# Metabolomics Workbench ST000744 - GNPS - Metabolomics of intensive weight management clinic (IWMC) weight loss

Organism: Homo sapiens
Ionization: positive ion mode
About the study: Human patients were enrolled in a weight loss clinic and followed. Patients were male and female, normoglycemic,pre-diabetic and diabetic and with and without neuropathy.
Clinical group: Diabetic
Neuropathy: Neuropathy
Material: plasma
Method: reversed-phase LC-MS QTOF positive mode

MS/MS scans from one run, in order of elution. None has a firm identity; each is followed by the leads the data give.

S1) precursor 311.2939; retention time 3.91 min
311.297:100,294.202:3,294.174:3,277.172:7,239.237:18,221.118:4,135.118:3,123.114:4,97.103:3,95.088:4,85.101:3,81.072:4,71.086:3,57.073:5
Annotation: Ion formula C20H39O2+; adduct and structure open. This scan alone may not settle the call.

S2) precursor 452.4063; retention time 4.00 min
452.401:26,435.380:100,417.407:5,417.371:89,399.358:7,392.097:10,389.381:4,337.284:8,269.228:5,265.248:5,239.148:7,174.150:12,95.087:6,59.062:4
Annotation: Losses from the precursor: NH3 to 435.380, H2O + NH3 to 417.371. Formula: undetermined. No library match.

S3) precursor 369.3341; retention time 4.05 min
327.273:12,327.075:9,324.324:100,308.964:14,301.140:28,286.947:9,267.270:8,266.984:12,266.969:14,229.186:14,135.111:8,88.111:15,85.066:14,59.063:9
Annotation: Formula: undetermined. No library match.

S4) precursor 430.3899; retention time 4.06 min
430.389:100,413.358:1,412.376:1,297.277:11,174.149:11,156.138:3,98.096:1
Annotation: Ion C25H52NO4+, likely [M+H]+ of C25H51NO4; structure open. Class: Fatty Acyls. Confidence 0.98.
Structure candidates for C25H51NO4 [M+H]+, most likely first: 17% CCCCCCCCCCCCCCCC(=O)OC(C)CN(CC(C)O)CC(C)O (in silico); 83% something else
Peak formulas, by exact mass: 98.096 C6H12N+; 156.138 C9H18NO+; 174.149 C9H20NO2+; 430.389 precursor

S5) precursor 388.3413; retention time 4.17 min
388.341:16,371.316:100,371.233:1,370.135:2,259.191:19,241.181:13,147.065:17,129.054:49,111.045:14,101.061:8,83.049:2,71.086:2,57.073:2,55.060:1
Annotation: [M+NH4]+ of C22H42O4, probably Di(2-ethylhexyl) adipate, CCCCC(CC)COC(=O)CCCCC(=O)OCC(CC)CCCC. Class: Fatty Acyls. Confidence 0.85.
Structure candidates for C22H42O4 [M+NH4]+, most likely first: 85% Di(2-ethylhexyl) adipate, CCCCC(CC)COC(=O)CCCCC(=O)OCC(CC)CCCC; 7% Dioctyl adipate, CCCCCCCCOC(=O)CCCCC(=O)OCCCCCCCC; 8% something else
Peak formulas, by exact mass: 111.045 C6H7O2+; 129.054 C6H9O3+; 147.065 C6H11O4+; 259.191 C14H27O4+ (piece *OC(=O)CCCCC(=O)OCC(CC)CCCC); 371.316 C22H43O4+ (loss of NH3); 388.341 precursor

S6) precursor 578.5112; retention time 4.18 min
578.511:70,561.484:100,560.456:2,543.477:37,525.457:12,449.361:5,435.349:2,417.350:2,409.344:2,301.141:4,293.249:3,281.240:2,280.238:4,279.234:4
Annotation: Losses from the precursor: H2O + NH3 to 543.477. Tentative formulas, best first: C34H69NNaO4+ (score 0.09, explains 65%). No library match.

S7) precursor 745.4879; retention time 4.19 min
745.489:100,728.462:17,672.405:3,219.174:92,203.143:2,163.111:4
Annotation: Tentatively CC(C)(C)c1cc(Cn2c(=O)n(Cc3cc(C(C)(C)C)c(O)c(C(C)(C)C)c3)c(=O)n(Cc3cc(C(C)(C)C)c(O)c(C(C)(C)C)c3)c2=O)ccc1O (C44H61N3O6, [M+NH4]+). Class: Benzene and substituted derivatives. Confidence 0.67.
Structure candidates for C44H61N3O6 [M+NH4]+, most likely first: 67% CC(C)(C)c1cc(Cn2c(=O)n(Cc3cc(C(C)(C)C)c(O)c(C(C)(C)C)c3)c(=O)n(Cc3cc(C(C)(C)C)c(O)c(C(C)(C)C)c3)c2=O)ccc1O; 33% something else
Peak formulas, by exact mass: 163.111 C11H15O+; 219.174 C15H23O+; 728.462 C44H62N3O6+ (loss of NH3); 745.489 precursor

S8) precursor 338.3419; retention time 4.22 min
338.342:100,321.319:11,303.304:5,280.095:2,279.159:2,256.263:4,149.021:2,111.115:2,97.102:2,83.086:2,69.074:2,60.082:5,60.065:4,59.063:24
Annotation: Ion formula C22H44NO+; adduct and structure open.

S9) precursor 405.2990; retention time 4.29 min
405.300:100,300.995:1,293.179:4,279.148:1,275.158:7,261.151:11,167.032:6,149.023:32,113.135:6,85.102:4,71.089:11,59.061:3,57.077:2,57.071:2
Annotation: Ion formula probably C25H41O4+. This scan alone may not settle the call.

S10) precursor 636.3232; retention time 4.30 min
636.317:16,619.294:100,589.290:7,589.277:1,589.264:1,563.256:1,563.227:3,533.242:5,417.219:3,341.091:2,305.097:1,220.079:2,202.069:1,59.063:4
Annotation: Formula: undetermined. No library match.

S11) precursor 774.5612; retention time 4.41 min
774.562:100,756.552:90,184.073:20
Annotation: Probably PC 34:2;O, C42H80NO9P, as [M+H]+. Confidence 0.75.
Peak formulas, by exact mass: 184.073 C5H15NO4P+; 756.552 C42H79NO8P+ (loss of H2O); 774.562 precursor

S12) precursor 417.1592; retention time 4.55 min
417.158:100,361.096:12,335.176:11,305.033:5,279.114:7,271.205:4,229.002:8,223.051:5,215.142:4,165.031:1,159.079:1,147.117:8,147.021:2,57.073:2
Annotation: [M+H]+ of C19H30O6P2, probably CC(C)(C)c1ccc(OP2OCC3(COP(O)OC3)CO2)c(C(C)(C)C)c1. Class: Benzene and substituted derivatives. Confidence 0.79.
Structure candidates for C19H30O6P2 [M+H]+, most likely first: 79% CC(C)(C)c1ccc(OP2OCC3(COP(O)OC3)CO2)c(C(C)(C)C)c1; 21% something else
Peak formulas, by exact mass: 147.021 C5H8O3P+; 147.117 C11H15+; 223.051 C11H12O3P+; 229.002 C5H11O6P2+ (piece *OP1OCC2(COP(O)OC2)CO1); 279.114 C15H20O3P+; 305.033 C11H15O6P2+; 335.176 C19H28O3P+ (loss of H3O3P); 361.096 C15H23O6P2+ (loss of C4H8); 417.158 precursor

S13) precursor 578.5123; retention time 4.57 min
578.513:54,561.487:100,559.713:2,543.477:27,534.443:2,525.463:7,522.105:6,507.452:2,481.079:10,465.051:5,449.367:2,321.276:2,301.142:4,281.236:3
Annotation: Ion C36H68NO4+, likely [M+NH4]+ of C36H64O4; structure open. Class: Fatty Acyls. This scan alone may not settle the call. Confidence 0.82.
Structure candidates for C36H64O4 [M+NH4]+, most likely first: 26% CCCCCCC1C=CC(CCCCCCCC(=O)O)C(C=CCCCCCCCC(=O)O)C1CCCCCC; 11% CCCCCC1C=CC(CCCCCCCCC(=O)O)C(CC=CCCCCCCCC(=O)O)C1CCCCC; 10% CCCCCC=CCC1C(CCCCCC)C=CC(CCCCCCCC(=O)O)C1CCCCCCCC(=O)O; 3% CCCCCCCCC1C=CC(CCCCCC(=O)O)C(CC=CCCCCC(=O)O)C1CCCCCCCC; 3% CCCCCC=CC1C(CCCCC)C=CC(CCCCCCCCC(=O)O)C1CCCCCCCCC(=O)O; 47% something else
Peak formulas, by exact mass: 543.477 C36H63O3+ (loss of H2O + NH3); 561.487 C36H65O4+ (loss of NH3); 578.513 precursor

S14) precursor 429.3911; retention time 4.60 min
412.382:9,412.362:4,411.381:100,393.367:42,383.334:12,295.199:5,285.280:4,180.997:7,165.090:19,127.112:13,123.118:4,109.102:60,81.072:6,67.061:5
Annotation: Losses from the precursor: H2O to 411.381. Small ions: 127.112 C8H15O+, 109.102 C8H13+. Formula: undetermined. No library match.

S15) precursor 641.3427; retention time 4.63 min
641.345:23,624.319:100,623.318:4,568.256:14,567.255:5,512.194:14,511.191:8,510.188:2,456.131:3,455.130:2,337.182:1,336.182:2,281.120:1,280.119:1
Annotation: Losses from the precursor: NH3 to 624.319. Tentative formulas, best first: C35H49N2O9+ (score 0.37, explains 72%); C30H54N2NaO9S+ (score 0.21, explains 72%). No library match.

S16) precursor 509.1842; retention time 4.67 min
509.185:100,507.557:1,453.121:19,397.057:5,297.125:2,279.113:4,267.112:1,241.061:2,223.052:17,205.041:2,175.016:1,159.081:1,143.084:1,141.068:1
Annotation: Reads as metal adduct ion. Confidence 0.66.

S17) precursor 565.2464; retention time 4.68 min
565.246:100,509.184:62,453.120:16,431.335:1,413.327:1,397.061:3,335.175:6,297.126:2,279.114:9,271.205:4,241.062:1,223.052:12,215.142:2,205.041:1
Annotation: Ion formula probably C29H43O7P2+. Confidence 0.58.
Peak formulas, by exact mass: 215.142 C15H19O+; 223.052 C11H12O3P+; 271.205 C19H27O+; 279.114 C15H20O3P+; 335.175 C12H33O6P2+; 397.061 C17H19O7P2+; 509.184 C25H35O7P2+ (loss of C4H8); 565.246 precursor

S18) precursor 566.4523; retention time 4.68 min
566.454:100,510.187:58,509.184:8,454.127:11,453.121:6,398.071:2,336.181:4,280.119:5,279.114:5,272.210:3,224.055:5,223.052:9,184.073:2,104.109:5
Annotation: Ion formula probably C30H65NO6P+.

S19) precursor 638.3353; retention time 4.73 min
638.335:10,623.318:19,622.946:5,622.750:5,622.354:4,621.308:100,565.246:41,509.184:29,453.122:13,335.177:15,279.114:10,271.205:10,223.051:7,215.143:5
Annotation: Ion formula probably C33H54NO7P2+. Confidence 0.59.
Structure candidates for C33H50O7P2 [M+NH4]+, most likely first: 39% CC(C)(C)c1ccc(OP2OCC3(CO2)COP(=O)(Oc2ccc(C(C)(C)C)cc2C(C)(C)C)OC3)c(C(C)(C)C)c1; 61% something else
Peak formulas, by exact mass: 215.143 C15H19O+; 223.051 C11H12O3P+; 271.205 C19H27O+; 279.114 C15H20O3P+; 453.122 C21H27O7P2+; 509.184 C25H35O7P2+; 565.246 C29H43O7P2+ (loss of C4H11N); 621.308 C33H51O7P2+ (loss of NH3); 638.335 precursor

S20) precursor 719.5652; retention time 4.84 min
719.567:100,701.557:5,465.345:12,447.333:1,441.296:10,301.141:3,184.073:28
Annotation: Ion C39H80N2O7P+, likely [M+H]+ of C39H79N2O7P; structure open. Confidence 0.90.
Peak formulas, by exact mass: 184.073 C5H15NO4P+; 441.296 C21H46O7P+; 465.345 C23H50N2O5P+; 701.557 C39H78N2O6P+ (loss of H2O); 719.567 precursor

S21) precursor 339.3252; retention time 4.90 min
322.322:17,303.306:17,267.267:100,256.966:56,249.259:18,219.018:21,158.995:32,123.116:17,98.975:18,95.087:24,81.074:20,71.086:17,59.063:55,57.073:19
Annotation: Losses from the precursor: 2 H2O to 303.306. Small ions: 123.116 C9H15+, 71.086 C5H11+. Formula: undetermined. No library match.

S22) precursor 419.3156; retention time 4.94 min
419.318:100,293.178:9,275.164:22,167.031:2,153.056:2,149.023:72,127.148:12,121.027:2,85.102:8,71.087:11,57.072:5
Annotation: Likely Diisononyl phthalate, CC(C)CCCCCCOC(=O)c1ccccc1C(=O)OCCCCCCC(C)C or a close isomer (C26H42O4, [M+H]+). Class: Benzene and substituted derivatives. Confidence 0.76.
Structure candidates for C26H42O4 [M+H]+, most likely first: 76% Diisononyl phthalate, CC(C)CCCCCCOC(=O)c1ccccc1C(=O)OCCCCCCC(C)C; 8% Bis(3,5,5-trimethylhexyl) phthalate, CC(CCOC(=O)c1ccccc1C(=O)OCCC(C)CC(C)(C)C)CC(C)(C)C; 16% something else
Peak formulas, by exact mass: 85.102 C6H13+; 127.148 C9H19+; 149.023 C8H5O3+; 275.164 C17H23O3+; 419.318 precursor

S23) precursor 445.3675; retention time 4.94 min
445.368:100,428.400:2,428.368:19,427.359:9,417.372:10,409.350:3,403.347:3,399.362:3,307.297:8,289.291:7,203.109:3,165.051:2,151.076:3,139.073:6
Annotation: Ion formula C29H49O3+; adduct and structure open. This scan alone may not settle the call.

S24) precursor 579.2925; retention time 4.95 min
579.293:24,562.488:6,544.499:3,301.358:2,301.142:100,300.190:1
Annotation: Ion formula C32H44NaO8+; adduct and structure open. This scan alone may not settle the call. Confidence 0.91.
Peak formulas, by exact mass: 301.142 C16H22NaO4+; 579.293 precursor

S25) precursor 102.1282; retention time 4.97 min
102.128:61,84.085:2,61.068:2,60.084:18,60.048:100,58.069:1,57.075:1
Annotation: Ion formula probably C6H16N+.

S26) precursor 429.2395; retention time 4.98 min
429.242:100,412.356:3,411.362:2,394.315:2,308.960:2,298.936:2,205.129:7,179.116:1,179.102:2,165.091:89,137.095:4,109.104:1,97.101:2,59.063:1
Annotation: Ion formula probably C24H38KO4+. This ion alone may not settle the call. Confidence 0.78.
Peak formulas, by exact mass: 165.091 C10H13O2+; 429.242 precursor

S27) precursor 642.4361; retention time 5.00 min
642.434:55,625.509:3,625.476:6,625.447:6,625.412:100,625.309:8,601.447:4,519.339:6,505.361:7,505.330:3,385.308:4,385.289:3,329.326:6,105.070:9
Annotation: Losses from the precursor: NH3 to 625.412. Small ions: 105.070 C8H9+. Formula: undetermined. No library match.

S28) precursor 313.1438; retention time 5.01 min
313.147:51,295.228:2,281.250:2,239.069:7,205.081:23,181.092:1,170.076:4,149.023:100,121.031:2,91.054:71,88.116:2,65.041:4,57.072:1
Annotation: Small ions: 91.054 C7H7+. Possible markers: 91.054 (benzyl or tropylium). Tentative formulas, best first: C19H21O4+ (score 0.39, explains 49%). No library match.

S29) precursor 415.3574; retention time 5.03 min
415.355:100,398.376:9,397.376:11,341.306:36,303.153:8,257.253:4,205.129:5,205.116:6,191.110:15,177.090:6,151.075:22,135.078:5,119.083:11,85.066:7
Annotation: Ion formula probably C28H47O2+. This scan alone may not settle the call.
